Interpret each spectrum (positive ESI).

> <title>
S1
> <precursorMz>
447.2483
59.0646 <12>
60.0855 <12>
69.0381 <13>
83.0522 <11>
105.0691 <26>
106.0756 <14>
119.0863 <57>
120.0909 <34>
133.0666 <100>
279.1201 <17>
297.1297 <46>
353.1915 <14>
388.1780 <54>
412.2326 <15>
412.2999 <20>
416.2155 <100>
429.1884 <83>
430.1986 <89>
By mass alone: 119.0863 C9H11+. Retention time: 33 s.

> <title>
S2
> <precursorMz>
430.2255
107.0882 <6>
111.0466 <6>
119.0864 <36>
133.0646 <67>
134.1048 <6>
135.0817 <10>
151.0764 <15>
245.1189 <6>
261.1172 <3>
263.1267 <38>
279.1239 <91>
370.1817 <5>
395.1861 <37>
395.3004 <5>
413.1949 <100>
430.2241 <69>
By mass alone: 151.0764 C9H11O2+, 119.0864 C9H11+. Retention time: 43 s.

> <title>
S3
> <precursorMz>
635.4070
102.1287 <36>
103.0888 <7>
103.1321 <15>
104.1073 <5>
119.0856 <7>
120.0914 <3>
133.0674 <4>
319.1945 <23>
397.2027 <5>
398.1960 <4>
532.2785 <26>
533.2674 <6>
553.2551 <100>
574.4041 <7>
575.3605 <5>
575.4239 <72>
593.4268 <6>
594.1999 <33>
By mass alone: 119.0856 C9H11+, 104.1073 C5H14NO+, 102.1287 C6H16N+. Retention time: 128 s.

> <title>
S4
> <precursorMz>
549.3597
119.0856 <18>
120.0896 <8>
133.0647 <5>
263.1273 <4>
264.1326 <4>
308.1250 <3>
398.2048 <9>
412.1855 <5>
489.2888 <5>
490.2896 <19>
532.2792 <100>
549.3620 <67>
Mass differences fit C3H9N to 490.2896. By mass alone: 119.0856 C9H11+. Retention time: 145 s.

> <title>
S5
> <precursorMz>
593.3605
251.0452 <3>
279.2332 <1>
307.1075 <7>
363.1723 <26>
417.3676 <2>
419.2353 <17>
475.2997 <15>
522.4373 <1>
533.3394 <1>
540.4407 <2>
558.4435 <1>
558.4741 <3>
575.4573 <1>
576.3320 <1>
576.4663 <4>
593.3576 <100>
Ranked ion formulas (unconfirmed): C32H53N2O6S+ 0.14. Retention time: 189 s.

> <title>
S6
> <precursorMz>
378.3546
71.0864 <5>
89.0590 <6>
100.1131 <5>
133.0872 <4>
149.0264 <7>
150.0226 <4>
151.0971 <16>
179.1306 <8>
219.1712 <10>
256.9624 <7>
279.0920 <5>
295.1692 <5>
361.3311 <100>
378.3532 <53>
By mass alone: 100.1131 C6H14N+, 89.0590 C4H9O2+. Retention time: 196 s.

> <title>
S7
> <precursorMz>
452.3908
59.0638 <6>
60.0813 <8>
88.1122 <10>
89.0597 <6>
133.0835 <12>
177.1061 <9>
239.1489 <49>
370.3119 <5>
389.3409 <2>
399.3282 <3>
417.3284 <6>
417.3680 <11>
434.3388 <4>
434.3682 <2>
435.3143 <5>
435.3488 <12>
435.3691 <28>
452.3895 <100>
By mass alone: 89.0597 C4H9O2+, 88.1122 C5H14N+, 60.0813 C3H10N+. Retention time: 206 s.

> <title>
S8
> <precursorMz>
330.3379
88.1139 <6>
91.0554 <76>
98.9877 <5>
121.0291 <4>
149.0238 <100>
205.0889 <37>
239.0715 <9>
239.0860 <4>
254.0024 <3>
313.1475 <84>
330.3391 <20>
Best ion formula, uncertain: C20H44NO2+. Some main peaks are unassigned, so the spectrum may be mixed. Retention time: 251 s.

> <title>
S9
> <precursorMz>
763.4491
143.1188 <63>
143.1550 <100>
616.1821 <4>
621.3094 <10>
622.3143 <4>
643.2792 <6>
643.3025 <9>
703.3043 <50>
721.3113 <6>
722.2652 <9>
By mass alone: 143.1550 C8H19N2+, 143.1188 C7H15N2O+. Retention time: 284 s.

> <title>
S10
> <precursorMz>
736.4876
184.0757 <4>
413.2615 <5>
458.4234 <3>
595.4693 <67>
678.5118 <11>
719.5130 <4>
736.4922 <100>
Ion formula C41H71NO8P+; adduct and structure open. Retention time: 307 s.

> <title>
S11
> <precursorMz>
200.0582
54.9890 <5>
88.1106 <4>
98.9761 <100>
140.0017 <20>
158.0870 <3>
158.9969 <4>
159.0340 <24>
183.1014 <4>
Reads as calcium adduct ion (CaC7H14NO3+). Retention time: 323 s.

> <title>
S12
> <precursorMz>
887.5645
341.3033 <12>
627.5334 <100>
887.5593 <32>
A weak lead: PI 38:4, C47H83O13P, [M+H]+. Retention time: 361 s.
Peak assignments: 627.5334: C41H71O4+; 887.5593: C47H84O13P+ (precursor)

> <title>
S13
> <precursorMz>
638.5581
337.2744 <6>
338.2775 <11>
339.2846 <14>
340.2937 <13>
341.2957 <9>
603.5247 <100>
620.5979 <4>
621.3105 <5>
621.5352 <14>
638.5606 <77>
Mass differences fit NH3 to 621.5352, H2O + NH3 to 603.5247. Retention time: 462 s.

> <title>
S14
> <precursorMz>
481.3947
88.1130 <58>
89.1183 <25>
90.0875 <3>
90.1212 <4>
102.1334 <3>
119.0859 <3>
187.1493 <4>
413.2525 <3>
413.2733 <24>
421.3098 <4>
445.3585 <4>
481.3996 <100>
By mass alone: 119.0859 C9H11+, 88.1130 C5H14N+. Retention time: 500 s.

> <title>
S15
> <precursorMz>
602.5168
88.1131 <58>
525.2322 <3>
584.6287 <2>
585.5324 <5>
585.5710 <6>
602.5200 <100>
By mass alone: 88.1131 C5H14N+. Ranked ion formulas (unconfirmed): C38H68NO4+ 0.13. Retention time: 588 s.

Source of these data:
Sample origin: Homo sapiens
Method: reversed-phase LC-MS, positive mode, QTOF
Material: plasma
Clinical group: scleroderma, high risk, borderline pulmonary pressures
Treatment: rest
Study: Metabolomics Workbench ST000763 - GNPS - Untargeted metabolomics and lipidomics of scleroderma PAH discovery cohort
